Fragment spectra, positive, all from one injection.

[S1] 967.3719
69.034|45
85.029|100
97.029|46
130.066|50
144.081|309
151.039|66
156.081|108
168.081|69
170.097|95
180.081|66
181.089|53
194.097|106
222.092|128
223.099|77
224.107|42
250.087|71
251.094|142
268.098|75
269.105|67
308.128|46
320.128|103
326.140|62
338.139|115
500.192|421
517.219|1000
Low-mass fragments fit 170.097 C12H12N+, 156.081 C11H10N+, 144.081 C10H10N+. Energy setting: 27.5.

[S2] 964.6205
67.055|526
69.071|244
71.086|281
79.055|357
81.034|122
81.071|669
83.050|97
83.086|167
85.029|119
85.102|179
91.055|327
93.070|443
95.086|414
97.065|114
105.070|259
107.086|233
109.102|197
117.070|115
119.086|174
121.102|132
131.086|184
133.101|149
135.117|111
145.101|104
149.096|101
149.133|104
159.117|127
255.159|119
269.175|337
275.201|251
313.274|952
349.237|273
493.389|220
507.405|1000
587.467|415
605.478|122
Low-mass fragments fit 95.086 C7H11+, 93.070 C7H9+, 91.055 C7H7+, 81.071 C6H9+, 79.055 C6H7+. Possible markers: 91.055 (benzyl or tropylium). Energy setting: 27.5.

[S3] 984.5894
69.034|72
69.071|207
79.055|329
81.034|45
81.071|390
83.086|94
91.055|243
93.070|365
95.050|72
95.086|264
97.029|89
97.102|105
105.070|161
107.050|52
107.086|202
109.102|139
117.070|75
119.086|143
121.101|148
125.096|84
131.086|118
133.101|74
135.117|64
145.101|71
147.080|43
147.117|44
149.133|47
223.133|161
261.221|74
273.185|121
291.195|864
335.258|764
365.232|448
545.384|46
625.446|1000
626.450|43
Low-mass fragments fit 95.086 C7H11+, 93.070 C7H9+, 91.055 C7H7+, 81.071 C6H9+, 79.055 C6H7+. Possible markers: 91.055 (benzyl or tropylium). Energy setting: 27.5.

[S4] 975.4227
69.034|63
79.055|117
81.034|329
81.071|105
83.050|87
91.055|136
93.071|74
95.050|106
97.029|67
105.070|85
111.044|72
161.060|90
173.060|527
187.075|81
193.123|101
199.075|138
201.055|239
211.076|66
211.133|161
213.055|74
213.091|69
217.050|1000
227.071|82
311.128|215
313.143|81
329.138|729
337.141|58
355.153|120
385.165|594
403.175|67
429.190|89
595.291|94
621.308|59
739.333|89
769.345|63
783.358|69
Low-mass fragments fit 95.050 C6H7O+, 91.055 C7H7+, 81.071 C6H9+, 81.034 C5H5O+, 79.055 C6H7+. Energy setting: 27.5.

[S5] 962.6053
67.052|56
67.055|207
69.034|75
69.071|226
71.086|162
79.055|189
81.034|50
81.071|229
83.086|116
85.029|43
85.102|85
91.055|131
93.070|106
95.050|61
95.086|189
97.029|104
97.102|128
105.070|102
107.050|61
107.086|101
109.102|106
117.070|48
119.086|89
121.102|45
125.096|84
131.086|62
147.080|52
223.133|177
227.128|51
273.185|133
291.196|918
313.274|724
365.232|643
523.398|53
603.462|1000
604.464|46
Ion formula probably C49H88NO17+. Energy setting: 27.5.

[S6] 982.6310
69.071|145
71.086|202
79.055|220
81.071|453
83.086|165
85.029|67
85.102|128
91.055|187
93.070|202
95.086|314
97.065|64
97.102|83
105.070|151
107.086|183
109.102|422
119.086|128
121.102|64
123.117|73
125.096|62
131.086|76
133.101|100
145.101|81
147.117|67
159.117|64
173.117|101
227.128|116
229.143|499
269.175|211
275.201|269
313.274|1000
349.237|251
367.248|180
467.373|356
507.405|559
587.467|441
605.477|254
Low-mass fragments fit 109.102 C8H13+, 95.086 C7H11+, 93.070 C7H9+, 81.071 C6H9+, 79.055 C6H7+. Energy setting: 27.5.

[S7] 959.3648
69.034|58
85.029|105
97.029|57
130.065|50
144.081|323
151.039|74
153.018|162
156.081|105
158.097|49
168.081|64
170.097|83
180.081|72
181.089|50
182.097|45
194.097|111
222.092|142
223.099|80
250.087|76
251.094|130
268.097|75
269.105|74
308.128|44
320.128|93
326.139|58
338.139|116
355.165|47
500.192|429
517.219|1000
Low-mass fragments fit 170.097 C12H12N+, 156.081 C11H10N+, 144.081 C10H10N+, 97.029 C5H5O2+, 85.029 C4H5O2+. Energy setting: 27.5.

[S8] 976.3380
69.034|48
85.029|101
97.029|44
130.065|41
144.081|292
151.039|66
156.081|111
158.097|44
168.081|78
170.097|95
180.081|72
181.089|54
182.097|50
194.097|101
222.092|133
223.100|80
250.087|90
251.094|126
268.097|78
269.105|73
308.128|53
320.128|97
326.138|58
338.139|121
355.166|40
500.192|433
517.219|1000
Low-mass fragments fit 170.097 C12H12N+, 156.081 C11H10N+, 144.081 C10H10N+, 85.029 C4H5O2+. Energy setting: 27.5.

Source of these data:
Study organism: Nyssa sinensis
Mass spectrometer: Q Exactive
Title: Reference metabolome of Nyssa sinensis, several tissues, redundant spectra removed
